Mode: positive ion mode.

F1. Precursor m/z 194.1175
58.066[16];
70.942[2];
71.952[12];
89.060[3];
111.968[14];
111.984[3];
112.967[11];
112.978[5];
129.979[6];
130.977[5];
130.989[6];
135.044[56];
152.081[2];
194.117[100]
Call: Likely formula C11H16NO2 ([M]+, ion C11H16NO2+). Confidence 0.73. tR 7.9 min.
Peaks: 58.066 C3H8N+; 135.044 C8H7O2+ (C3H9N lost); 194.117 precursor
Structure candidates for C11H16NO2 [M]+, most likely first: (4-carboxyphenyl)methyl-trimethylazanium, C[N+](C)(C)Cc1ccc(C(=O)O)cc1 0.43; other 0.57

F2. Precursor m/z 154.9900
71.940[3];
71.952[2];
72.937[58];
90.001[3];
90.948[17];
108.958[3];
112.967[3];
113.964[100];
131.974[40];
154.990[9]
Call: Reads as inorganic or metal-containing ion. Confidence 0.80. tR 8.0 min.

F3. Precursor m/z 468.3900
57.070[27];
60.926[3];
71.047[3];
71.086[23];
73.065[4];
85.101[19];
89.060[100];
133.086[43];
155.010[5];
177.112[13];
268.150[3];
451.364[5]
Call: [M+NH4]+ of C24H50O7; a weak lead is Hexaethylene glycol monododecyl ether, CCCCCCCCCCCCOCCOCCOCCOCCOCCOCCO or something close to it. Likely class: Organooxygen compounds. Confidence 0.55. tR 7.9 min.
Peaks: 57.070 C4H9+; 71.086 C5H11+; 73.065 C4H9O+; 85.101 C6H13+; 451.364 C24H51O7+ (NH3 lost)
Structure candidates for C24H50O7 [M+NH4]+, most likely first: Hexaethylene glycol monododecyl ether, CCCCCCCCCCCCOCCOCCOCCOCCOCCOCCO 0.55; other 0.45

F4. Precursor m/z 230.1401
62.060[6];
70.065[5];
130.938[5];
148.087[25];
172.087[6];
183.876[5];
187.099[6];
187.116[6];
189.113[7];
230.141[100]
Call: Ion formula probably C12H16N5+. Confidence 0.51. tR 7.9 min.
Peaks: 70.065 C4H8N+; 148.087 C8H10N3+ (C4H6N2 lost); 172.087 C10H10N3+ (C2H6N2 lost); 187.099 C10H11N4+ (C2H5N lost); 189.113 C10H13N4+ (C2H3N lost); 230.141 precursor
Structure candidates for C12H15N5 [M+H]+, most likely first: Cc1nc2c(c(-c3ccn[nH]3)n1)CCN(C)C2 0.12; other 0.88

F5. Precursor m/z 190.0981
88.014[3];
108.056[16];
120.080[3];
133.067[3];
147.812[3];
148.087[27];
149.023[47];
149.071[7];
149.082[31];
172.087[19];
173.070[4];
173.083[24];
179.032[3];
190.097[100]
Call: Likely formula C10H11N3O ([M+H]+, ion C10H12N3O+). tR 8.1 min.

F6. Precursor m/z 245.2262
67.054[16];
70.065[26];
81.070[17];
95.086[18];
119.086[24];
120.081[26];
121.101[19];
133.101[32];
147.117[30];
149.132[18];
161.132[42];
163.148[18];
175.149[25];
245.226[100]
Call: By mass alone: 163.148 C12H19+, 161.132 C12H17+, 149.132 C11H17+, 147.117 C11H15+, 133.101 C10H13+, 121.101 C9H13+, 119.086 C9H11+, 95.086 C7H11+, 81.070 C6H9+, 67.054 C5H7+. tR 8.1 min.

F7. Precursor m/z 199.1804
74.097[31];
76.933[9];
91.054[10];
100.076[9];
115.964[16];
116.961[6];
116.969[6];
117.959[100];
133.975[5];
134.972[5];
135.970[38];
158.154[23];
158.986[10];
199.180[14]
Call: Ion formula probably C11H23N2O+. Much of the strong signal is not assigned to this ion. tR 7.9 min.

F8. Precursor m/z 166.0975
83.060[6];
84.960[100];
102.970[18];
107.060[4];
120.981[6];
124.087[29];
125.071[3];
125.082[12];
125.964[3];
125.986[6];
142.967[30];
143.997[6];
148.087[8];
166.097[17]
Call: Ion formula probably C8H12N3O+. Much of the strong signal is not assigned to this ion. tR 7.8 min.

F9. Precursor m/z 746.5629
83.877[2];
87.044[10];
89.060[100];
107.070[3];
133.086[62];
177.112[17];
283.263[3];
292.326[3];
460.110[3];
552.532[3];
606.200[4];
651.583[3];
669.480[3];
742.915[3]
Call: Likely formula C37H76O13 ([M+NH4]+, ion C37H80NO13+). Confidence 0.88. tR 8.0 min.
Peaks: 87.044 C4H7O2+; 89.060 C4H9O2+; 133.086 C6H13O3+; 177.112 C8H17O4+
Structure candidates for C37H76O13 [M+NH4]+, most likely first: CCCCCCCCCCCCCOCCOCCOCCOCCOCCOCCOCCOCCOCCOCCOCCOCCO 0.46; CC(C)CCCCCCCCCCOCCOCCOCCOCCOCCOCCOCCOCCOCCOCCOCCOCCO 0.04; other 0.50

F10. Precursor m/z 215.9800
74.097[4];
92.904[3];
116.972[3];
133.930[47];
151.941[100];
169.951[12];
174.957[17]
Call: Reads as inorganic or metal-containing ion. Confidence 0.80. tR 8.1 min.

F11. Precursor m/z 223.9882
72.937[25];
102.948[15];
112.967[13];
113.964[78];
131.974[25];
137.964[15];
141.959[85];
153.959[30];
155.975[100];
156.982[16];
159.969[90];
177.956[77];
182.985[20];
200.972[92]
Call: Reads as inorganic or metal-containing ion. Confidence 0.80. tR 7.9 min.

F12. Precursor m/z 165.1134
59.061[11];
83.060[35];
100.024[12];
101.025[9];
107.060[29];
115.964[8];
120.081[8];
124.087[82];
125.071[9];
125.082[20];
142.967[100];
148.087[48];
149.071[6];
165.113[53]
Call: Ion formula C8H13N4+; adduct and structure open. Confidence 0.91. tR 7.8 min.
Peaks: 59.061 C2H7N2+; 83.060 C4H7N2+ (C4H6N2 lost); 107.060 C6H7N2+ (C2H6N2 lost); 124.087 C6H10N3+ (C2H3N lost); 125.082 C5H9N4+ (C3H4 lost); 148.087 C8H10N3+ (NH3 lost); 165.113 precursor

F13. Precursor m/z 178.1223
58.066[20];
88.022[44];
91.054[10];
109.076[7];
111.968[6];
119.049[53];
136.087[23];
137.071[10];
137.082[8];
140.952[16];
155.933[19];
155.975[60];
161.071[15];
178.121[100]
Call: Likely formula C11H15NO ([M+H]+, ion C11H16NO+). tR 7.8 min.

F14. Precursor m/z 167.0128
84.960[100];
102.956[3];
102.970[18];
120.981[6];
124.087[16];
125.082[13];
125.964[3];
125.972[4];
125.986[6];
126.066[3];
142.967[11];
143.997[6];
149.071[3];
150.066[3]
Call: Reads as inorganic or metal-containing ion. Confidence 0.80. tR 8.1 min.

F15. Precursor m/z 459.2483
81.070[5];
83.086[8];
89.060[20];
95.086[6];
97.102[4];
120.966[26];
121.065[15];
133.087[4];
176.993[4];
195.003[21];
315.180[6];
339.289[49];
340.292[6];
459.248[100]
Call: Ion formula C21H41NaO7P+; adduct and structure open. tR 7.9 min.

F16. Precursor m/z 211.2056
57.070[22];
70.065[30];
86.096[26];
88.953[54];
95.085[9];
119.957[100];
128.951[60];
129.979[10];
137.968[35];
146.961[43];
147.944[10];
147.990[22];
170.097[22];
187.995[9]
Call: By mass alone: 95.085 C7H11+, 57.070 C4H9+. tR 7.8 min.

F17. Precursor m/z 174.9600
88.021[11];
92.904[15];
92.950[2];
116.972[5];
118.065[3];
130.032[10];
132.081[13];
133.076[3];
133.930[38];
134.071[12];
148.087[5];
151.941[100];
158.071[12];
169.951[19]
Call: No annotation. tR 8.0 min.

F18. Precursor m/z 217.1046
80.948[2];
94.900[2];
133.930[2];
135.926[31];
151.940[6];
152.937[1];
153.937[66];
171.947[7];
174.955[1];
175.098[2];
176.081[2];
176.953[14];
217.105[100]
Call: Reads as inorganic or metal-containing ion. Confidence 0.80. tR 8.1 min.

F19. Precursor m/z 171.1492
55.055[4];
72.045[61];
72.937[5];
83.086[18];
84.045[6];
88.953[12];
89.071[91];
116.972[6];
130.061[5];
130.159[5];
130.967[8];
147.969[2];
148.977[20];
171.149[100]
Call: Tentatively 3-Cyclohexyl-1,1-dimethylurea, CN(C)C(=O)NC1CCCCC1 (C9H18N2O, [M+H]+). Confidence 0.58. tR 8.1 min.
Peaks: 55.055 C4H7+; 72.045 C3H6NO+ (C6H13N lost); 83.086 C6H11+ (C3H8N2O lost); 84.045 C4H6NO+ (C5H13N lost); 89.071 C3H9N2O+ (C6H10 lost); 171.149 precursor
Structure candidates for C9H18N2O [M+H]+, most likely first: 3-Cyclohexyl-1,1-dimethylurea, CN(C)C(=O)NC1CCCCC1 0.58; other 0.42

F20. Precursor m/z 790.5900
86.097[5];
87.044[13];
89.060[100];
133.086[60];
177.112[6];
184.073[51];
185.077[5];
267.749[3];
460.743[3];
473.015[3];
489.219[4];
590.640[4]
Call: By mass alone: 133.086 C6H13O3+, 89.060 C4H9O2+, 87.044 C4H7O2+. Commonly read as 133.086 (polyethylene glycol unit), 89.060 (polyethylene glycol unit), though other structures fit. tR 8.0 min.

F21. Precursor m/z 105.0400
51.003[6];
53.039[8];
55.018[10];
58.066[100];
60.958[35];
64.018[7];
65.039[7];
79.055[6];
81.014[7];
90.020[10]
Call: No annotation. tR 7.8 min.

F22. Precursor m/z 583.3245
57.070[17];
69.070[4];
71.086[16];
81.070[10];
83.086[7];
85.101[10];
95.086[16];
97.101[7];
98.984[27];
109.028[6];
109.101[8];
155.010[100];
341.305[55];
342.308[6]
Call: Probably LPI 18:0, C27H53O12P, as [M+H-H2O]+. Confidence 0.81. tR 7.8 min.
Peaks: 57.070 C4H9+; 69.070 C5H9+; 71.086 C5H11+; 81.070 C6H9+; 83.086 C6H11+; 85.101 C6H13+; 95.086 C7H11+; 97.101 C7H13+; 98.984 H4O4P+; 109.028 C6H5O2+; 109.101 C8H13+; 155.010 C3H8O5P+; 341.305 C21H41O3+

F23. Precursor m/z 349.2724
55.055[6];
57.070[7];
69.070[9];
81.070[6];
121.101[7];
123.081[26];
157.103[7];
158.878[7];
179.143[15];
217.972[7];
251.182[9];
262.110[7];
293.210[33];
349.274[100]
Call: Likely formula C22H36O3 ([M+H]+, ion C22H37O3+). A better scan would help confirm this. Confidence 0.74. tR 7.8 min.
Peaks: 55.055 C4H7+; 57.070 C4H9+; 69.070 C5H9+; 81.070 C6H9+; 121.101 C9H13+; 123.081 C8H11O+; 179.143 C12H19O+; 293.210 C18H29O3+ (C4H8 lost); 349.274 precursor
Structure candidates for C22H36O3 [M+H]+, most likely first: CCCC=Cc1oc(CCCCCCCCCCC(=O)O)c(C)c1C 0.30; other 0.70

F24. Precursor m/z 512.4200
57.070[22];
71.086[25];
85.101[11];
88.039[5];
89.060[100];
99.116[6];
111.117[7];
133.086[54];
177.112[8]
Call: By mass alone: 133.086 C6H13O3+, 111.117 C8H15+, 89.060 C4H9O2+, 88.039 C3H6NO2+, 85.101 C6H13+, 71.086 C5H11+, 57.070 C4H9+. Commonly read as 133.086 (polyethylene glycol unit), 89.060 (polyethylene glycol unit), though other structures fit. tR 7.9 min.

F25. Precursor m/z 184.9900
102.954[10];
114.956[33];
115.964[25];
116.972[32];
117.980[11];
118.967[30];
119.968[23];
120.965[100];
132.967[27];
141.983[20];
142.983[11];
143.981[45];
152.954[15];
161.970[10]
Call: Reads as inorganic or metal-containing ion. Confidence 0.80. tR 8.1 min.

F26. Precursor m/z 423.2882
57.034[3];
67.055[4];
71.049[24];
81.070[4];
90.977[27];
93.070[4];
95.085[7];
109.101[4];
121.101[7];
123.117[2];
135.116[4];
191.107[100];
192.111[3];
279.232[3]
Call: By mass alone: 121.101 C9H13+, 95.085 C7H11+, 71.049 C4H7O+. Formula candidates: C28H39O3+ (score 0.30, explains 74%). tR 8.1 min.

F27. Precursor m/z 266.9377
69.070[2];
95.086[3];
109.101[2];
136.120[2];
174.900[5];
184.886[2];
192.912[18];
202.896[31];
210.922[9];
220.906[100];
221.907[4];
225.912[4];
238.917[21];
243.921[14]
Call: Reads as inorganic or metal-containing ion. Confidence 0.80. tR 7.8 min.

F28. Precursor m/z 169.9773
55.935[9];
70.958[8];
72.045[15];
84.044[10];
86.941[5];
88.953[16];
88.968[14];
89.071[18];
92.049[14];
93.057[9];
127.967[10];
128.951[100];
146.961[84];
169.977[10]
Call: Reads as inorganic or metal-containing ion. Confidence 0.80. tR 7.8 min.

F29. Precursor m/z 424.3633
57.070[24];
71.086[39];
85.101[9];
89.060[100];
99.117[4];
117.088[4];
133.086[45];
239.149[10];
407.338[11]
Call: [M+NH4]+ of C22H46O6; a weak lead is Laureth-5, CCCCCCCCCCCCOCCOCCOCCOCCOCCO or something close to it. Likely class: Organooxygen compounds. Confidence 0.69. tR 7.9 min.
Peaks: 57.070 C4H9+; 71.086 C5H11+; 85.101 C6H13+; 99.117 C7H15+; 239.149 C10H23O6+; 407.338 C22H47O6+ (NH3 lost)
Structure candidates for C22H46O6 [M+NH4]+, most likely first: Laureth-5, CCCCCCCCCCCCOCCOCCOCCOCCOCCO 0.69; CCCCCC(C)CCCCCOCCOCCOCCOCCOCCO 0.07; CCCCCCCCC(C)CCOCCOCCOCCOCCOCCO 0.06; CCCCCCC(C)CCCCOCCOCCOCCOCCOCCO 0.03; other 0.15

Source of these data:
Source given for the study: food fermentation metagenome
Mass spectrometer: Q Exactive
Preparation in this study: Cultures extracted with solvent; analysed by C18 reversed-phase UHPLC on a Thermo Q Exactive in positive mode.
Method: C18 RP-UHPLC positive, Q Exactive
Project: cheese cultures - Jan 2018
Keywords: cheese, bacteria, fungi, untargeted
